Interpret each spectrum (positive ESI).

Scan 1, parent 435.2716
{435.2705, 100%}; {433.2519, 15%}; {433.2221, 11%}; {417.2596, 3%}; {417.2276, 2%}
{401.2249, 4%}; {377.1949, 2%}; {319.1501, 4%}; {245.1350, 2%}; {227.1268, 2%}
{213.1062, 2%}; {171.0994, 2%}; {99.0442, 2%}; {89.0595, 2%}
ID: Tentative composition C23H40NaO6+. A better scan would help confirm this. Retention time: 3.9 min.

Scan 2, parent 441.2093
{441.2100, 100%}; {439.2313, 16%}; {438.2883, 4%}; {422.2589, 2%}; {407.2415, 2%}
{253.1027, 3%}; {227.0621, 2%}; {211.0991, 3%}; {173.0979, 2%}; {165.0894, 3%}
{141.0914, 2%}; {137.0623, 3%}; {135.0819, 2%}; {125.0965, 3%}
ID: Tentative composition C20H34NaO9+. Another ion of the same compound would help confirm this. Retention time: 3.9 min.

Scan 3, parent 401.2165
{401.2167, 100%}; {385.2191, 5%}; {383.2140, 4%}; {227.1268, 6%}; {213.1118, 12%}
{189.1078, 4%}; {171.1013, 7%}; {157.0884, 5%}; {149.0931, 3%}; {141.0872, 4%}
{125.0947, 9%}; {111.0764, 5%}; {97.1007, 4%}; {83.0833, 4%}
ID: Tentative composition C20H33O8+. Retention time: 3.9 min.

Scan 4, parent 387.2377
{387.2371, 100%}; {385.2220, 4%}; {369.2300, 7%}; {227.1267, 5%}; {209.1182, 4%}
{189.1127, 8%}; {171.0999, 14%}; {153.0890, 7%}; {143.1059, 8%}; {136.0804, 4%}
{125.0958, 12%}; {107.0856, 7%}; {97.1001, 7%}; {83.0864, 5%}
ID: Tentative composition C20H35O7+. Retention time: 4.0 min.

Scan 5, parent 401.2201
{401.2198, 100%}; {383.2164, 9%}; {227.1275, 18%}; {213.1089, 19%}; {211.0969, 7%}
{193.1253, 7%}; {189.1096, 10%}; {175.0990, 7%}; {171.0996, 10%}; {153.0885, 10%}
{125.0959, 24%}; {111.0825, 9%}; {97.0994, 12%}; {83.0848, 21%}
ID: Fragments with one fitting formula: 125.0959 C8H13O+, 83.0848 C6H11+. Retention time: 3.9 min.

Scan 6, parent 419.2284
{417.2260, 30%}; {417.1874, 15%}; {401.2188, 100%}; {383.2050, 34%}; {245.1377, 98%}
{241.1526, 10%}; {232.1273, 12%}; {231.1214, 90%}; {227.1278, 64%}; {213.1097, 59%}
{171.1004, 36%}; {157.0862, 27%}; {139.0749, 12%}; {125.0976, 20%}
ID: Ion formula C20H35O9+; adduct and structure open. Retention time: 3.9 min.
Annotated peaks: 383.2050: C20H31O7+ loss of 2 H2O; 245.1377: C12H21O5+ loss of C8H14O4; 231.1214: C11H19O5+ loss of C9H16O4; 227.1278: C12H19O4+ loss of C8H16O5; 171.1004: C9H15O3+; 157.0862: C8H13O3+; 139.0749: C8H11O2+

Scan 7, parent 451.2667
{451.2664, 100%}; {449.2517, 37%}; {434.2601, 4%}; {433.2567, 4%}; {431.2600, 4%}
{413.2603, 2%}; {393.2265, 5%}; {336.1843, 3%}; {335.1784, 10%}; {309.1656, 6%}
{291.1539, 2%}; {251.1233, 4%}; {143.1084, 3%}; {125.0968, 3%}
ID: Tentative composition C23H40NaO7+. A better scan would help confirm this. Retention time: 3.9 min.

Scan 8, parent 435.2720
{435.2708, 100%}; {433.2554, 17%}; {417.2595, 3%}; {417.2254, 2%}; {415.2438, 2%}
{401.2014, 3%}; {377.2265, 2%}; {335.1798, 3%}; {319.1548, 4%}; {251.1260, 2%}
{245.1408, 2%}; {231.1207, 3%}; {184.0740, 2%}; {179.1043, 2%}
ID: Tentative composition C23H40NaO6+. Retention time: 3.9 min.

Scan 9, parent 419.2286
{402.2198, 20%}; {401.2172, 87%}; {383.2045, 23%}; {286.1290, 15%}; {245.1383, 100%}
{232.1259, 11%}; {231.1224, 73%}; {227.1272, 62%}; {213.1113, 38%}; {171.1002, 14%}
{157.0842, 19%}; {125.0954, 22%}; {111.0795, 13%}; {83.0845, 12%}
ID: Tentative composition C20H35O9+. Retention time: 3.9 min.
Annotated peaks: 383.2045: C20H31O7+ loss of 2 H2O; 245.1383: C12H21O5+ loss of C8H14O4; 231.1224: C11H19O5+ loss of C9H16O4; 227.1272: C12H19O4+ loss of C8H16O5; 213.1113: C11H17O4+; 171.1002: C9H15O3+; 125.0954: C8H13O+; 111.0795: C7H11O+; 83.0845: C6H11+

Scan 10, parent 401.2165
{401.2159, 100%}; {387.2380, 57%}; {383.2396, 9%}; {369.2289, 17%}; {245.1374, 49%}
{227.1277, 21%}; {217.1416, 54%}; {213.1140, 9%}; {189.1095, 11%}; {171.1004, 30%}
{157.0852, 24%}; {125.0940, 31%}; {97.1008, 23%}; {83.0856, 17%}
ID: Tentative composition C20H33O8+. Retention time: 4.0 min.

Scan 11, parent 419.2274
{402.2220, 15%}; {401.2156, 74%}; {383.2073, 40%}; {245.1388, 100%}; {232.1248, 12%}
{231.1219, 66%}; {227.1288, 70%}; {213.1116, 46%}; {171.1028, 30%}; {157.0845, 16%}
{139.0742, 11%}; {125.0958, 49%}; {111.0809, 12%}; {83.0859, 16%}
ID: Ion formula C20H35O9+; adduct and structure open. Retention time: 3.9 min.
Annotated peaks: 401.2156: C20H33O8+ loss of H2O; 231.1219: C11H19O5+ loss of C9H16O4; 213.1116: C11H17O4+; 157.0845: C8H13O3+; 139.0742: C8H11O2+; 125.0958: C8H13O+; 111.0809: C7H11O+; 83.0859: C6H11+

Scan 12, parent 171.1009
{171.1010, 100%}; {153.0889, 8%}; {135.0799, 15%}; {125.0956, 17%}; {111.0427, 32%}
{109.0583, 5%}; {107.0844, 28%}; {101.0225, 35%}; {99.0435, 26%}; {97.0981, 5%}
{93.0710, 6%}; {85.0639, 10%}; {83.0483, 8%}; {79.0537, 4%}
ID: Likely formula C9H14O3 ([M+H]+, ion C9H15O3+). A better scan would help confirm this. Retention time: 3.9 min.
Chance of each structure for C9H14O3 [M+H]+: 4-methoxy-2-propyl-2,3-dihydropyran-6-one, CCCC1CC(OC)=CC(=O)O1: 10%; none of these: 90%
Annotated peaks: 171.1010: C9H15O3+ (precursor); 135.0799: C9H11O+ loss of 2 H2O; 125.0956: C8H13O+ loss of CH2O2; 111.0427: C6H7O2+ loss of C3H8O; 107.0844: C8H11+ loss of CH2O2 + H2O; 101.0225: C4H5O3+ loss of C5H10; 99.0435: C5H7O2+ loss of C4H8O; 85.0639: C5H9O+ loss of C4H6O2; 83.0483: C5H7O+ loss of C4H8O2; 79.0537: C6H7+ loss of C3H8O3

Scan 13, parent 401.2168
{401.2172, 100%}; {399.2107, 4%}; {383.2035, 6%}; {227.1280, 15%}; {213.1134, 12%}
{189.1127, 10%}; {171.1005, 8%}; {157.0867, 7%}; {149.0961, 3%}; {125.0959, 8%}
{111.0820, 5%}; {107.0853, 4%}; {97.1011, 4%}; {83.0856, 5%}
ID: Tentative composition C20H33O8+. Retention time: 3.9 min.

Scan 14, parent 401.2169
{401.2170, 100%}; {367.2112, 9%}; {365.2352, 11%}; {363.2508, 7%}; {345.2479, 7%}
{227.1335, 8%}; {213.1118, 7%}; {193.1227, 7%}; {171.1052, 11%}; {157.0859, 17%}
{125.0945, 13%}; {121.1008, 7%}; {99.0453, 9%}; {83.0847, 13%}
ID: Tentative composition C20H33O8+. Retention time: 3.9 min.

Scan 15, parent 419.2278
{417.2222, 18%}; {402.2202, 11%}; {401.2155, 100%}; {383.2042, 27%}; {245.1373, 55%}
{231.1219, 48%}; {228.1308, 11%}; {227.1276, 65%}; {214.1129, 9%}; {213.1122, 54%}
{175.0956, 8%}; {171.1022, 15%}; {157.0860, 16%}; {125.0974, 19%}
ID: Tentative composition C20H35O9+. Retention time: 4.0 min.
Annotated peaks: 401.2155: C20H33O8+ loss of H2O; 383.2042: C20H31O7+ loss of 2 H2O; 245.1373: C12H21O5+ loss of C8H14O4; 231.1219: C11H19O5+ loss of C9H16O4; 227.1276: C12H19O4+ loss of C8H16O5; 213.1122: C11H17O4+; 175.0956: C8H15O4+; 157.0860: C8H13O3+
